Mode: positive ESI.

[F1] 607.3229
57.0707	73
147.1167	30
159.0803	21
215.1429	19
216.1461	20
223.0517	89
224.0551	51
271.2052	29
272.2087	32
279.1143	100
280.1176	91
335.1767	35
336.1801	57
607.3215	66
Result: No confident formula. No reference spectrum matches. It comes off at 857 s.

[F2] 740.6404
57.0708	34	C4H9+
59.0611	21
67.0550	47	C5H7+
71.0862	28	C5H11+
81.0706	20	C6H9+
85.1017	19	C6H13+
92.0213	22
95.0860	49	C7H11+
97.1017	11	C7H13+
109.1016	51	C8H13+
282.2793	18	C18H36NO+
306.2789	22
467.3726	100
551.5063	36	C35H67O4+
Result: Ion C44H86NO7+, likely [M+NH4]+ of C44H82O7; structure open. Likely class: Glycerolipids. It comes off at 975 s.

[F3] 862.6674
86.0970	16	C5H12N+
92.0188	4
92.0247	3
125.0000	10	C2H6O4P+
184.0733	100	C5H15NO4P+
862.6672	12	C51H93NO7P+ (precursor)
Result: Tentative composition C51H93NO7P+. Likely class: Glycerophospholipids. It comes off at 953 s.

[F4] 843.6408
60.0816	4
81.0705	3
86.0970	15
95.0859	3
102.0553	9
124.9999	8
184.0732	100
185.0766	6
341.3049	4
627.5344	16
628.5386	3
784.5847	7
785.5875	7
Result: Fragments with one fitting formula: 102.0553 C4H8NO2+, 86.0970 C5H12N+. No confident formula. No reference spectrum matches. It comes off at 855 s.

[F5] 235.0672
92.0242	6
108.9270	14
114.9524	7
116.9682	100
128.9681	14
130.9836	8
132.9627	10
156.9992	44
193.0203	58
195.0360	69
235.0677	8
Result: Neutral losses: C3H6 to 193.0203. No confident formula. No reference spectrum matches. It comes off at 650 s.

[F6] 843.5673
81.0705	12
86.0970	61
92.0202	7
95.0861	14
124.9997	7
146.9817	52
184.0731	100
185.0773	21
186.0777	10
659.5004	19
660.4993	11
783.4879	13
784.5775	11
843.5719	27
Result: Tentative composition C47H82NNaO8P+. The selected precursor is its M+1 isotope peak. It comes off at 834 s.

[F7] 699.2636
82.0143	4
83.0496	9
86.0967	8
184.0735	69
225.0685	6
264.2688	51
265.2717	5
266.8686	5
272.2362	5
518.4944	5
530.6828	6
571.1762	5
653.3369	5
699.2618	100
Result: Fragments with one fitting formula: 86.0967 C5H12N+, 83.0496 C5H7O+. Ranked ion formulas (unconfirmed): C35H40N4NaO10+ (73% of fragment height). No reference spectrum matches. It comes off at 609 s.

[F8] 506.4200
57.0707	4
59.0613	19
60.0816	100
71.0862	9	C5H11+
85.1016	7	C6H13+
92.0198	10
149.0234	7	C8H5O3+
Result: Tentative composition C31H56NO4+. This spectrum alone may not be enough to confirm it. It comes off at 914 s.

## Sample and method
Mass spectrometer: Q-Exactive MS
Study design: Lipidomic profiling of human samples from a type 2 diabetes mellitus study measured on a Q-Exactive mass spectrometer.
Run type: pooled QC
Dataset: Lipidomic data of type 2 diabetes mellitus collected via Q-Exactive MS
Tags: metabolomics
MassIVE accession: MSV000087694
